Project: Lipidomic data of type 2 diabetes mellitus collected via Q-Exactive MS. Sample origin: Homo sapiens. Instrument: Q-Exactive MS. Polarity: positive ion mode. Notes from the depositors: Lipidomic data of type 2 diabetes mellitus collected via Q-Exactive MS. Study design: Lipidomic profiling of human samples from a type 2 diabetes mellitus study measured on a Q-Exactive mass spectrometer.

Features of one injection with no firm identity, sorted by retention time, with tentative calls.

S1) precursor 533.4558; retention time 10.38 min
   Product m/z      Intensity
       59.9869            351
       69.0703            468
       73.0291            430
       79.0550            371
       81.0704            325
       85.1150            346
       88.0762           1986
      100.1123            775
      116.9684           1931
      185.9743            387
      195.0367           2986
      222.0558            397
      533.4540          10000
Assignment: Tentative composition C32H62NaO4+. Another ion of the same compound would help confirm this.

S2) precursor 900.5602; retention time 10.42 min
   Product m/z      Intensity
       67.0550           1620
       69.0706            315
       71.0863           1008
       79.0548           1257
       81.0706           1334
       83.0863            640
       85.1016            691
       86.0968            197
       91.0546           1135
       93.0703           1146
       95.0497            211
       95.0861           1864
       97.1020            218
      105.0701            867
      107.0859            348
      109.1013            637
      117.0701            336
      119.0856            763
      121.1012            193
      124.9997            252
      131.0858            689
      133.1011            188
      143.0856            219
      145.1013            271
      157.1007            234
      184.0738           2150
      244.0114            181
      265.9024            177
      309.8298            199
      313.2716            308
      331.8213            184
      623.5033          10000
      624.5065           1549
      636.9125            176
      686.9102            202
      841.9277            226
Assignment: Assigned ions: 623.5033 C34H72O7P+, 184.0738 C5H15NO4P+, 95.0861 C7H11+, 67.0550 C5H7+. Tentative composition C47H83NO13P+. Class: Glycerophospholipids. (p = 0.82)

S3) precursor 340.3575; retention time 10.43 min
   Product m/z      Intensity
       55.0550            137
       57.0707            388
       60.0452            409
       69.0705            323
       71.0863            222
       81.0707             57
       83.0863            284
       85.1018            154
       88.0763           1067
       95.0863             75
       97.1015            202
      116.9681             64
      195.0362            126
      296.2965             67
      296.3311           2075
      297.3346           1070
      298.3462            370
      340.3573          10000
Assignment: Ion formula C22H46NO+; adduct and structure open.

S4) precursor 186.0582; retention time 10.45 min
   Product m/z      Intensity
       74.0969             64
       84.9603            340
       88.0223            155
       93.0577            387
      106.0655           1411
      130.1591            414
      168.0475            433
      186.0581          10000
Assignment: Tentative composition C8H12NO2S+. (p = 0.62)

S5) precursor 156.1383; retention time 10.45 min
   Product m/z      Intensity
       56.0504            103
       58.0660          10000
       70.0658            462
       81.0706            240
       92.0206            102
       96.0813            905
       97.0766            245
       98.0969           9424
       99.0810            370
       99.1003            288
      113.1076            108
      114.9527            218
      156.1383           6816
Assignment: [M+H]+ of C9H17NO; best candidate, uncertain: Triacetonamine, CC1(C)CC(=O)CC(C)(C)N1. (p = 0.66).
Possible structures for C9H17NO [M+H]+ (probability): Triacetonamine, CC1(C)CC(=O)CC(C)(C)N1: 0.66; not listed: 0.34

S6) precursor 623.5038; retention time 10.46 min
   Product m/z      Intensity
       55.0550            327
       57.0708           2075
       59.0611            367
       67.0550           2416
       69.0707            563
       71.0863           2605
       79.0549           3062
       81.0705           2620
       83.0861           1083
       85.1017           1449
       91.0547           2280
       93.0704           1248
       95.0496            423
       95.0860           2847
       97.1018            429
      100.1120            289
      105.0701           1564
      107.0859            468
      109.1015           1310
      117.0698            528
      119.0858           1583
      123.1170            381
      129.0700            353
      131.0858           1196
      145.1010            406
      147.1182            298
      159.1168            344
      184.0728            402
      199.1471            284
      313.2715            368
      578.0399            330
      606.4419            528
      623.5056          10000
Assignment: Tentative composition C41H67O4+.

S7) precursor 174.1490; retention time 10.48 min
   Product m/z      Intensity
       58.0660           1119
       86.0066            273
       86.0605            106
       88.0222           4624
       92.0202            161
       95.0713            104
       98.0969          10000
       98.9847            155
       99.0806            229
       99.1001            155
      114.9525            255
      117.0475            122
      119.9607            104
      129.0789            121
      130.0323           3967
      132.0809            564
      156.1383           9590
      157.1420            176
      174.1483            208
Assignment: Peaks explained: 156.1383 C9H18NO+, 98.0969 C6H12N+, 58.0660 C3H8N+. Ion formula C9H20NO2+; adduct and structure open. (p = 1.00).
Possible structures for C9H21NO3 [M+H-H2O]+ (probability): Triisopropanolamine, CC(O)CN(CC(C)O)CC(C)O: 0.30; not listed: 0.70

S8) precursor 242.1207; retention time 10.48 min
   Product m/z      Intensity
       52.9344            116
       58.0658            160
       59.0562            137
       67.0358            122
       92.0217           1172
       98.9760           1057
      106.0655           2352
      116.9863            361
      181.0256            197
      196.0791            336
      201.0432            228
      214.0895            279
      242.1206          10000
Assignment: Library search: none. No formula scored well. Losses from the precursor: C2H4 to 214.0895, C2H6O to 196.0791. By mass alone: 106.0655 C7H8N+, 58.0658 C3H8N+.

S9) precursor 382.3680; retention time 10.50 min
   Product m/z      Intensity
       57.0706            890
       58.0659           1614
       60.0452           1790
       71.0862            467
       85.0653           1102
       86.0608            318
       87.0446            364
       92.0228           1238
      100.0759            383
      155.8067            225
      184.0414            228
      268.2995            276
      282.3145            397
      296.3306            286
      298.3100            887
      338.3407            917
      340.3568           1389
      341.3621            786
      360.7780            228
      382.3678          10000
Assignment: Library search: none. No formula scored well. By mass alone: 100.0759 C5H10NO+, 85.0653 C5H9O+, 71.0862 C5H11+.

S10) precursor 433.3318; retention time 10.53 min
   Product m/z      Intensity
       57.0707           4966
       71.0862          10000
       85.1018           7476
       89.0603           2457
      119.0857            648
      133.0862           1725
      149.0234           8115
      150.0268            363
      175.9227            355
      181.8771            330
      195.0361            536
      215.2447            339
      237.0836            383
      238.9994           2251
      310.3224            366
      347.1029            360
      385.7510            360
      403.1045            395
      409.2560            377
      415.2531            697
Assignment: C27H45O4+; most likely C27H44O4 as [M+H]+. No structure assigned. Class: Benzene and substituted derivatives. (p = 0.89).
Possible structures for C27H44O4 [M+H]+ (probability): CC(C)CCCCCCCOC(=O)c1ccccc1C(=O)OCCCCCCC(C)C: 0.14; 2-O-decyl 1-O-nonyl benzene-1,2-dicarboxylate, CCCCCCCCCCOC(=O)c1ccccc1C(=O)OCCCCCCCCC: 0.09; not listed: 0.77

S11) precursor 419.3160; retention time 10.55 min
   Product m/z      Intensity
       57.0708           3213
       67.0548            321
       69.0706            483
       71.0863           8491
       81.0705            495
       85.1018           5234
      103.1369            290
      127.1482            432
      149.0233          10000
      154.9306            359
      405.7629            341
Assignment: C26H43O4+; most likely C26H42O4 as [M+H]+. No structure assigned. Class: Benzene and substituted derivatives. (p = 0.98).
Possible structures for C26H42O4 [M+H]+ (probability): Diisononyl phthalate, CC(C)CCCCCCOC(=O)c1ccccc1C(=O)OCCCCCCC(C)C: 0.30; Bis(3,5,5-trimethylhexyl) phthalate, CC(CCOC(=O)c1ccccc1C(=O)OCCC(C)CC(C)(C)C)CC(C)(C)C: 0.05; bis(2,4-dimethylheptyl) benzene-1,2-dicarboxylate, CCCC(C)CC(C)COC(=O)c1ccccc1C(=O)OCC(C)CC(C)CCC: 0.03; not listed: 0.62

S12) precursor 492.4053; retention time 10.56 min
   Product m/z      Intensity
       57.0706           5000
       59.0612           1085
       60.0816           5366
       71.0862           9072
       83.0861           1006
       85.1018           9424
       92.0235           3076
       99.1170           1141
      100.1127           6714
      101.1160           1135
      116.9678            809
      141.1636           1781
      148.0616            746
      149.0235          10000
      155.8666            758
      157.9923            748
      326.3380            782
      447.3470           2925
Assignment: Tentative composition C30H54NO4+. Class: Benzene and substituted derivatives. (p = 0.82)

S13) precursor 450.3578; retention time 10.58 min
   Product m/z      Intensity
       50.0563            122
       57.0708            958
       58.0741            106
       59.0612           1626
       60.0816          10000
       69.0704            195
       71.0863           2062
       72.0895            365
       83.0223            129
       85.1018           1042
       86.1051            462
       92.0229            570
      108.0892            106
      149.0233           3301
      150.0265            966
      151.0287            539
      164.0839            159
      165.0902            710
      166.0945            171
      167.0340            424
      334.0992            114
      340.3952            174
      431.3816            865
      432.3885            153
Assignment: Tentative composition C27H48NO4+. Another ion of the same compound would help confirm this. (p = 0.78)

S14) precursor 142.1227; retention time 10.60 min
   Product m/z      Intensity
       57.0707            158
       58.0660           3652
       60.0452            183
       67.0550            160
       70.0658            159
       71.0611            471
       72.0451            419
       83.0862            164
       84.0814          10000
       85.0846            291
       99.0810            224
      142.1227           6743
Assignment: Peaks explained: 84.0814 C5H10N+, 72.0451 C3H6NO+, 58.0660 C3H8N+. C8H16NO+; most likely C8H15NO as [M+H]+. No structure assigned. (p = 0.72)

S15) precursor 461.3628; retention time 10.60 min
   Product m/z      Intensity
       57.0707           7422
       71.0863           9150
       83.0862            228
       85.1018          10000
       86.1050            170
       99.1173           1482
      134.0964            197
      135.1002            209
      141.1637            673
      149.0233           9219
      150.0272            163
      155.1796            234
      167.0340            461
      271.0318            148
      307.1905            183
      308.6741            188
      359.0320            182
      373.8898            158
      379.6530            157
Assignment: Tentatively CC(C)CCCCCCCCOC(=O)c1ccccc1C(=O)OCCCCCCCC(C)C or a related isomer (C29H48O4, [M+H]+). Class: Benzene and substituted derivatives. (p = 0.51).
Possible structures for C29H48O4 [M+H]+ (probability): CC(C)CCCCCCCCOC(=O)c1ccccc1C(=O)OCCCCCCCC(C)C: 0.16; 1-O-decyl 2-O-undecyl benzene-1,2-dicarboxylate, CCCCCCCCCCCOC(=O)c1ccccc1C(=O)OCCCCCCCCCC: 0.08; CC(C)CCCCCCCCCCOC(=O)c1ccccc1C(=O)OCCCCCC(C)C: 0.05; 1-O-decyl 2-O-(9-methyldecyl) benzene-1,2-dicarboxylate, CCCCCCCCCCOC(=O)c1ccccc1C(=O)OCCCCCCCCC(C)C: 0.04; 2-O-(8-methylnonyl) 1-O-undecyl benzene-1,2-dicarboxylate, CCCCCCCCCCCOC(=O)c1ccccc1C(=O)OCCCCCCCC(C)C: 0.03; not listed: 0.64

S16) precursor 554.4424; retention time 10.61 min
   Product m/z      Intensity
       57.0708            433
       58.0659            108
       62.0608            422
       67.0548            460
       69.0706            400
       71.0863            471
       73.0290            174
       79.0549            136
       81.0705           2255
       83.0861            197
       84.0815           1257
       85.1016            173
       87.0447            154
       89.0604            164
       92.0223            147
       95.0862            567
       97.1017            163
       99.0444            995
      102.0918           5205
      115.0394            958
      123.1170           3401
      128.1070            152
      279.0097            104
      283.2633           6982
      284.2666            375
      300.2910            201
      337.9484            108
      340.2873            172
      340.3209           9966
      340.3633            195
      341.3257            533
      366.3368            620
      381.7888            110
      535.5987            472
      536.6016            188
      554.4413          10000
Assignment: Fragment formulas: 283.2633 C18H35O2+, 123.1170 C9H15+, 102.0918 C5H12NO+, 81.0705 C6H9+. Ion formula C32H60NO6+; adduct and structure open. Class: Fatty Acyls. (p = 0.96)
